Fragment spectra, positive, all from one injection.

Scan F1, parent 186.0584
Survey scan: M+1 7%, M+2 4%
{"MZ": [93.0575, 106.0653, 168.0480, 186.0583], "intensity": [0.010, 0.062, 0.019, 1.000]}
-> Best ion formula, uncertain: C8H12NO2S+. This spectrum alone may not be enough to confirm it. Estimated probability 0.81. Retention 1.4 min. CE 30.
Annotated peaks: 93.0575 C6H7N+•; 106.0653 C7H8N+ (CH4O2S lost); 168.0480 C8H10NOS+ (H2O lost); 186.0583 C8H12NO2S+ (precursor)

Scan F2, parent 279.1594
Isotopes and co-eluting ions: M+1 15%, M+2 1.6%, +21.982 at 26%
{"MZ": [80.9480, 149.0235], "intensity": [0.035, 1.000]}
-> [M+H]+ of C16H22O4; a weak lead is Dibutyl phthalate, CCCCOC(=O)c1ccccc1C(=O)OCCCC or something close to it. Class: Benzene and substituted derivatives. Estimated probability 0.52. Retention 1.4 min. CE 30.
Chance of each structure for C16H22O4 [M+H]+: Dibutyl phthalate, CCCCOC(=O)c1ccccc1C(=O)OCCCC (48%); something else (52%)
Annotated peaks: 149.0235 C8H5O3+

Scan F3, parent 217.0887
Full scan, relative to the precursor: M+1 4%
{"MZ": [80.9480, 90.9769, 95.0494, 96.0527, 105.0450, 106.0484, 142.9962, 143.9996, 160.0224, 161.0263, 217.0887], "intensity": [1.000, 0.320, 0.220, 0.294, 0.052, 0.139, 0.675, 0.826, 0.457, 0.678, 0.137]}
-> Precursor loses C4H8 to 161.0263. Low-mass fragments fit 95.0494 C6H7O+. No confident formula. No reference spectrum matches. Retention 1.5 min. CE 30.

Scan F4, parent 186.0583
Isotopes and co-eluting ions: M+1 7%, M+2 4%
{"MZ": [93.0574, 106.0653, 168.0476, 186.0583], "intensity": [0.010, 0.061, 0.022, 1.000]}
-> Best ion formula, uncertain: C8H12NO2S+. This spectrum alone may not be enough to confirm it. Estimated probability 0.68. Retention 1.4 min. CE 30.
Annotated peaks: 93.0574 C6H7N+•; 106.0653 C7H8N+ (CH4O2S lost); 168.0476 C8H10NOS+ (H2O lost); 186.0583 C8H12NO2S+ (precursor)

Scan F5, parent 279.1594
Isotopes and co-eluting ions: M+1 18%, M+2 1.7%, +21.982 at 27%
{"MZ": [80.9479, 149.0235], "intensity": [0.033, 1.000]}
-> [M+H]+ of C16H22O4; a weak lead is Dibutyl phthalate, CCCCOC(=O)c1ccccc1C(=O)OCCCC or something close to it. Estimated probability 0.61. Retention 1.5 min. CE 30.
Chance of each structure for C16H22O4 [M+H]+: Dibutyl phthalate, CCCCOC(=O)c1ccccc1C(=O)OCCCC (47%); Diisobutyl phthalate, CC(C)COC(=O)c1ccccc1C(=O)OCC(C)C (5%); Octyl hydrogen phthalate, CCCCCCCCOC(=O)c1ccccc1C(=O)O (4%); something else (44%)
Annotated peaks: 149.0235 C8H5O3+

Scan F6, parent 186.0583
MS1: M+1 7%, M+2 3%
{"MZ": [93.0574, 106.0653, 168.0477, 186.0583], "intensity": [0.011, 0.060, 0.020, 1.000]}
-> Best ion formula, uncertain: C8H12NO2S+. This spectrum alone may not be enough to confirm it. Estimated probability 0.67. Retention 1.5 min. CE 30.
Annotated peaks: 93.0574 C6H7N+•; 106.0653 C7H8N+ (CH4O2S lost); 168.0477 C8H10NOS+ (H2O lost); 186.0583 C8H12NO2S+ (precursor)

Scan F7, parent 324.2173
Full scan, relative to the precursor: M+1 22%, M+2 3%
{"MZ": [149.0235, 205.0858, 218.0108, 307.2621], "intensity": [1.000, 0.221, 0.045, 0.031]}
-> Likely formula C18H26O4 ([M+NH4]+, ion C18H30NO4+). Estimated probability 0.97. Retention 1.5 min. CE 30.
Chance of each structure for C18H26O4 [M+NH4]+: 1-O-butyl 2-O-hexyl benzene-1,2-dicarboxylate, CCCCCCOC(=O)c1ccccc1C(=O)OCCCC (12%); something else (88%)
Annotated peaks: 149.0235 C8H5O3+

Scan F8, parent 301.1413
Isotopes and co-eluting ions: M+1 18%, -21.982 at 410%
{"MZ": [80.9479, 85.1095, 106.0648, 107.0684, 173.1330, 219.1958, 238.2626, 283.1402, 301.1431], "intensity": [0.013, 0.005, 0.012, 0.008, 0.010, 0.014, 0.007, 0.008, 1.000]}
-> Composition C16H22NaO4+; not identified further. Another ion of the same compound would help confirm this. Retention 1.5 min. CE 30.

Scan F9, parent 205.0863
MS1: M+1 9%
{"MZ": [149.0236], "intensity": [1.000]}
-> Best ion formula, uncertain: C12H13O3+. Estimated probability 0.88. Retention 1.4 min. CE 30.
Annotated peaks: 149.0236 C8H5O3+ (C4H8 lost)

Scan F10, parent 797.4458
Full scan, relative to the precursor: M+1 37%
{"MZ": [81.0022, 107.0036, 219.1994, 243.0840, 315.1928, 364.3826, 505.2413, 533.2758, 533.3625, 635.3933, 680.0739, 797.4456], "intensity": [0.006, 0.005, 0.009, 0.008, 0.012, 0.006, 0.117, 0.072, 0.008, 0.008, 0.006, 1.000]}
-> Likely formula C43H66O12 ([M+Na]+, ion C43H66NaO12+). Estimated probability 0.88. Retention 1.4 min. CE 30.
Chance of each structure for C43H66O12 [M+Na]+: arabidopside A, CCC=CCC1C(=O)C=CC1CCCCCCCC(=O)OCC(COC1OC(CO)C(O)C(O)C1O)OC(=O)CCCCCC1C=CC(=O)C1CC=CCC (43%); CCC=CCC1C(=O)C=CC1CCCCCCCC(=O)OC(COC(=O)CCCCCC1C=CC(=O)C1CC=CCC)COC1OC(CO)C(O)C(O)C1O (in silico) (6%); something else (51%)
Annotated peaks: 243.0840 C9H16NaO6+; 315.1928 C18H28NaO3+; 505.2413 C25H38NaO9+; 533.2758 C29H41O9+; 635.3933 C37H56NaO7+; 797.4456 C43H66NaO12+ (precursor)

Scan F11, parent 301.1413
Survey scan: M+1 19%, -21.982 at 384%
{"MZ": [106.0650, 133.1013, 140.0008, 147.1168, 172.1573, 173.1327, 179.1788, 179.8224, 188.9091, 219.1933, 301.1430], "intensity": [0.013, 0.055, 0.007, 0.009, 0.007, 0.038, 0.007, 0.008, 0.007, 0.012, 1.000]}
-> [M+Na]+ of C16H22O4; a weak lead is Dibutyl phthalate, CCCCOC(=O)c1ccccc1C(=O)OCCCC or something close to it. Another ion of the same compound would help confirm this. Estimated probability 0.57. Retention 1.4 min. CE 30.
Annotated peaks: 133.1013 C10H13+; 147.1168 C11H15+; 173.1327 C13H17+; 301.1430 C16H22NaO4+ (precursor)

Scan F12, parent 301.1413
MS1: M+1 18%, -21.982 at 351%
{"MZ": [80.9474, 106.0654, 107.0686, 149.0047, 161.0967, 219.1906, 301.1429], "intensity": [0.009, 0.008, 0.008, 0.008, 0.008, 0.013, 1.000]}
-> Composition C16H22NaO4+; not identified further. Another ion of the same compound would help confirm this. Retention 1.4 min. CE 30.

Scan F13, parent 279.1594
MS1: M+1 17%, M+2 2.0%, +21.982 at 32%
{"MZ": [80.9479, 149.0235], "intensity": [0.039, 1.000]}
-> [M+H]+ of C16H22O4; a weak lead is Dibutyl phthalate, CCCCOC(=O)c1ccccc1C(=O)OCCCC or something close to it. Class: Benzene and substituted derivatives. Estimated probability 0.61. Retention 1.4 min. CE 30.
Chance of each structure for C16H22O4 [M+H]+: Dibutyl phthalate, CCCCOC(=O)c1ccccc1C(=O)OCCCC (47%); Diisobutyl phthalate, CC(C)COC(=O)c1ccccc1C(=O)OCC(C)C (5%); Octyl hydrogen phthalate, CCCCCCCCOC(=O)c1ccccc1C(=O)O (4%); something else (44%)
Annotated peaks: 149.0235 C8H5O3+

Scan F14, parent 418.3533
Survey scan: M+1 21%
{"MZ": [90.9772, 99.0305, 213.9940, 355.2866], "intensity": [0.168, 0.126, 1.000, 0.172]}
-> Best ion formula, uncertain: C23H48NO5+. This scan alone may not settle the call. Much of the strong signal is not assigned to this ion. Retention 1.3 min. CE 30.

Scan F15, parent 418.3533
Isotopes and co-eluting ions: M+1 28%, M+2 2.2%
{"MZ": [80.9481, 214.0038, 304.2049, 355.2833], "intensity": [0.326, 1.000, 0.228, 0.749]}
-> Best ion formula, uncertain: C23H48NO5+. This scan alone may not settle the call. Much of the strong signal is not assigned to this ion. Retention 1.4 min. CE 30.

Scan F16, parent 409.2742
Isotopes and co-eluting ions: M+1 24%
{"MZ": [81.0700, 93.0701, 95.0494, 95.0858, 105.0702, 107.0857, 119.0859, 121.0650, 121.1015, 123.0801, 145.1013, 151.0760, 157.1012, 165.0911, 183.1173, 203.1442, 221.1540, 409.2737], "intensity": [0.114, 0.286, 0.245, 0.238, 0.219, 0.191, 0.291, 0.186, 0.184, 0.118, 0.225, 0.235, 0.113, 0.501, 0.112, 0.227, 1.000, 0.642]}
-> Likely formula C27H36O3 ([M+H]+, ion C27H37O3+). Estimated probability 0.79. Retention 1.4 min. CE 30.
Chance of each structure for C27H36O3 [M+H]+: Apo-10'-violaxanthal, CC(C=CC=O)=CC=CC=C(C)C=CC=C(C)C=CC12OC1(C)CC(O)CC2(C)C (23%); CC(C=CC=O)=CC=CC=C(C)C=CC=C(C)C1C=C2C(C)(C)CC(O)CC2(C)O1 (in silico) (5%); CC(=O)CCCC(C)(C)C(=O)C=CC(C)=CC=CC(C)=CC=CC=C(C)C=CC=O (3%); something else (69%)
Annotated peaks: 81.0700 C6H9+; 93.0701 C7H9+; 95.0494 C6H7O+; 95.0858 C7H11+; 105.0702 C8H9+; 107.0857 C8H11+; 119.0859 C9H11+; 121.0650 C8H9O+; 123.0801 C8H11O+; 145.1013 C11H13+; 151.0760 C9H11O2+; 157.1012 C12H13+; 165.0911 C10H13O2+; 183.1173 C14H15+; 203.1442 C14H19O+; 221.1540 C14H21O2+; 409.2737 C27H37O3+ (precursor)

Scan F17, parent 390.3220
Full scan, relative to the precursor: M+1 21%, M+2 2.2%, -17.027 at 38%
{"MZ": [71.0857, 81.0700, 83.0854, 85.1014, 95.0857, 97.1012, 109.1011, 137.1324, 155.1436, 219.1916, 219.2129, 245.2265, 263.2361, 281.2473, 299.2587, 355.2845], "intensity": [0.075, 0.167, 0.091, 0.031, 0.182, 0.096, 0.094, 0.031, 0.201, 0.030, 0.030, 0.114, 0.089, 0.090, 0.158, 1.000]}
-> Probably MG 18:1;O, C21H40O5, as [M+NH4]+. Estimated probability 0.72. Retention 1.4 min. CE 30.
Annotated peaks: 71.0857 C5H11+; 81.0700 C6H9+; 83.0854 C6H11+; 95.0857 C7H11+; 97.1012 C7H13+; 109.1011 C8H13+; 155.1436 C10H19O+; 245.2265 C18H29+; 281.2473 C18H33O2+; 299.2587 C18H35O3+ (C3H9NO2 lost); 355.2845 C21H39O4+ (H2O + NH3 lost)

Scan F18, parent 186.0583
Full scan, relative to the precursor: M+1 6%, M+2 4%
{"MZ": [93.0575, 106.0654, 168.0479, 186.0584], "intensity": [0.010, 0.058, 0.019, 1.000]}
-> Best ion formula, uncertain: C8H12NO2S+. This spectrum alone may not be enough to confirm it. Estimated probability 0.56. Retention 1.4 min. CE 30.
Annotated peaks: 93.0575 C6H7N+•; 106.0654 C7H8N+ (CH4O2S lost); 168.0479 C8H10NOS+ (H2O lost); 186.0584 C8H12NO2S+ (precursor)

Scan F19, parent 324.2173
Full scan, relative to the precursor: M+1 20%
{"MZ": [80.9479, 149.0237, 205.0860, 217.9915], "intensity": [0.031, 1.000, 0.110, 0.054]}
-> Likely formula C18H26O4 ([M+NH4]+, ion C18H30NO4+). Estimated probability 0.98. Retention 1.4 min. CE 30.
Chance of each structure for C18H26O4 [M+NH4]+: 1-O-butyl 2-O-hexyl benzene-1,2-dicarboxylate, CCCCCCOC(=O)c1ccccc1C(=O)OCCCC (12%); something else (88%)
Annotated peaks: 149.0237 C8H5O3+

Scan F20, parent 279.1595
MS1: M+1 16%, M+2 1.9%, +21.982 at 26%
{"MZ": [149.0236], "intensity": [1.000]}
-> [M+H]+ of C16H22O4; a weak lead is Dibutyl phthalate, CCCCOC(=O)c1ccccc1C(=O)OCCCC or something close to it. Estimated probability 0.61. Retention 1.4 min. CE 30.
Chance of each structure for C16H22O4 [M+H]+: Dibutyl phthalate, CCCCOC(=O)c1ccccc1C(=O)OCCCC (47%); Diisobutyl phthalate, CC(C)COC(=O)c1ccccc1C(=O)OCC(C)C (5%); Octyl hydrogen phthalate, CCCCCCCCOC(=O)c1ccccc1C(=O)O (4%); something else (44%)
Annotated peaks: 149.0236 C8H5O3+

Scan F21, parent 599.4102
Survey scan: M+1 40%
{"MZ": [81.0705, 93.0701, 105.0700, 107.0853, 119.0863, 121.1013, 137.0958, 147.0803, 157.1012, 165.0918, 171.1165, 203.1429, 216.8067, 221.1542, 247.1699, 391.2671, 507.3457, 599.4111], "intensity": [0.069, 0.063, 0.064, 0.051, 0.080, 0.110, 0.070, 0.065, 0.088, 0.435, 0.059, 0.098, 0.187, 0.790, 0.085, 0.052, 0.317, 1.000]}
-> Best ion formula, uncertain: C40H55O4+. Estimated probability 0.81. Retention 1.4 min. CE 30.
Annotated peaks: 81.0705 C6H9+; 93.0701 C7H9+; 105.0700 C8H9+; 107.0853 C8H11+; 119.0863 C9H11+; 137.0958 C9H13O+; 147.0803 C10H11O+; 157.1012 C12H13+; 165.0918 C10H13O2+; 171.1165 C13H15+; 203.1429 C14H19O+; 221.1542 C14H21O2+; 247.1699 C16H23O2+; 599.4111 C40H55O4+ (precursor)

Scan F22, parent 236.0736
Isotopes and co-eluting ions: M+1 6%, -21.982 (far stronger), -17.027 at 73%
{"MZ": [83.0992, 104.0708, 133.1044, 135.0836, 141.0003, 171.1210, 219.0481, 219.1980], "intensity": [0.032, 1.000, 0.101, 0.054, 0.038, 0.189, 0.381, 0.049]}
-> Precursor loses NH3 to 219.0481. Low-mass fragments fit 104.0708 C4H10NO2+. No confident formula. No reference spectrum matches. Retention 1.5 min. CE 30.

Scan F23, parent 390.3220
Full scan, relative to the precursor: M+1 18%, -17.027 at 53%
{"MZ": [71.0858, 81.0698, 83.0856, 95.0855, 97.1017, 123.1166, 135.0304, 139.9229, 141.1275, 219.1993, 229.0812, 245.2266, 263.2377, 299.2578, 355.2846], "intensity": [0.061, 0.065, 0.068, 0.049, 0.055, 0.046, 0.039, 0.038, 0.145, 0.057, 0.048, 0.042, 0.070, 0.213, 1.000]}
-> Tentatively the lipid MG 18:1;O (C21H40O5, [M+NH4]+). Estimated probability 0.52. Retention 1.3 min. CE 30.
Annotated peaks: 71.0858 C5H11+; 81.0698 C6H9+; 83.0856 C6H11+; 95.0855 C7H11+; 97.1017 C7H13+; 123.1166 C9H15+; 141.1275 C9H17O+; 245.2266 C18H29+; 263.2377 C18H31O+; 299.2578 C18H35O3+ (C3H9NO2 lost); 355.2846 C21H39O4+ (H2O + NH3 lost)

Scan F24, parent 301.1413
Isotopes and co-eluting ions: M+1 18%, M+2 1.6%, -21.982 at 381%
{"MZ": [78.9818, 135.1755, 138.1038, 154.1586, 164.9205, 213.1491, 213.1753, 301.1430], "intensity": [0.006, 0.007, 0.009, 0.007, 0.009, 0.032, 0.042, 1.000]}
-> Composition C16H22NaO4+; not identified further. Another ion of the same compound would help confirm this. Retention 1.3 min. CE 30.

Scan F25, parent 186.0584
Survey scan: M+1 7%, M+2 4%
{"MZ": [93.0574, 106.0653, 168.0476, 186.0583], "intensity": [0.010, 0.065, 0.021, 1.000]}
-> Best ion formula, uncertain: C8H12NO2S+. This spectrum alone may not be enough to confirm it. Estimated probability 0.73. Retention 1.3 min. CE 30.
Annotated peaks: 93.0574 C6H7N+•; 106.0653 C7H8N+ (CH4O2S lost); 168.0476 C8H10NOS+ (H2O lost); 186.0583 C8H12NO2S+ (precursor)

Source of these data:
Organism: Arabidopsis thaliana
Instrument: Thermo Q Exactive HF hybrid Orbitrap
Sample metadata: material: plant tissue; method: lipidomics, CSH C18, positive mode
Data set: Arabidopsis Nit1 knockout metabolomics
